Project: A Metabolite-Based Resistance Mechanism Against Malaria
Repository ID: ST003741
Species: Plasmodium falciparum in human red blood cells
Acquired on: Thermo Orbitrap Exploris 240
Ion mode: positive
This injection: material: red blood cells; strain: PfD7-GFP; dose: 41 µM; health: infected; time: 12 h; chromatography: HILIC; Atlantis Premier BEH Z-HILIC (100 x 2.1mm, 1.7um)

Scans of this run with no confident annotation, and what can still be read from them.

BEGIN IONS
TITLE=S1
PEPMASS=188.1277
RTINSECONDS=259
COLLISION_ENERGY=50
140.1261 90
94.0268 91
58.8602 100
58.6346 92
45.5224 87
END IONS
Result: Best ion formula, uncertain: C9H18NO3+. This scan alone may not settle the call. Some main peaks are unassigned, so the spectrum may be mixed.

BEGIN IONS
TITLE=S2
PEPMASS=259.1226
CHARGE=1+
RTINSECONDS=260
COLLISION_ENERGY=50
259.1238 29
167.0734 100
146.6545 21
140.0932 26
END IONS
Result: Best ion formula, uncertain: C18H15N2+. This scan alone may not settle the call. Estimated probability 0.85.
Peaks:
  259.1238 = C18H15N2+ (precursor)
  167.0734 = C12H9N+•

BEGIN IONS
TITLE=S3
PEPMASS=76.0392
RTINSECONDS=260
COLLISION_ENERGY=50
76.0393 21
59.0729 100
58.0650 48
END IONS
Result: Composition C2H6NO2+; not identified further. Some main peaks are unassigned, so the spectrum may be mixed. The spectrum may be mixed.

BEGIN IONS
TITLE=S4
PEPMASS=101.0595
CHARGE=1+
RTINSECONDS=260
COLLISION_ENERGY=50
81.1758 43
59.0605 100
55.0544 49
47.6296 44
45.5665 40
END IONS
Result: Ion C5H9O2+, likely [M+H]+ of C5H8O2; structure open. Some main peaks are unassigned, so the spectrum may be mixed.

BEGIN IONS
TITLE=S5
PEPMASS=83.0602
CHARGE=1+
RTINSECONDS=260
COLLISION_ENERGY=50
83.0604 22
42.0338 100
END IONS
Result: Composition C4H7N2+; not identified further. This scan alone may not settle the call. Estimated probability 0.98.
Peaks:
  83.0604 = C4H7N2+ (precursor)
  42.0338 = C2H4N+ (loss of C2H3N)

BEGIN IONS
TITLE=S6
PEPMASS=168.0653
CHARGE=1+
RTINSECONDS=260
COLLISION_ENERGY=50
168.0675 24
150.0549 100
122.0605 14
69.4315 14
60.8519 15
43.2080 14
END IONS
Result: Ion C8H10NO3+, likely [M+H]+ of C8H9NO3; structure open. Estimated probability 0.77.
Peaks:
  150.0549 = C8H8NO2+ (loss of H2O)
  122.0605 = C7H8NO+ (loss of CH2O2)

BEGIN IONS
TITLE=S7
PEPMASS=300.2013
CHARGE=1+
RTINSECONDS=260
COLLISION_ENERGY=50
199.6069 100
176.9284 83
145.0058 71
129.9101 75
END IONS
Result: Best ion formula, uncertain: C12H30NO7+. This scan alone may not settle the call. Some main peaks are unassigned, so the spectrum may be mixed.

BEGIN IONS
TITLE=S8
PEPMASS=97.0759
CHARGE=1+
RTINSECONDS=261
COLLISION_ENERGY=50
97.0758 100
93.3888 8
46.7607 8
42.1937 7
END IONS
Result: Composition C5H9N2+; not identified further. This scan alone may not settle the call.
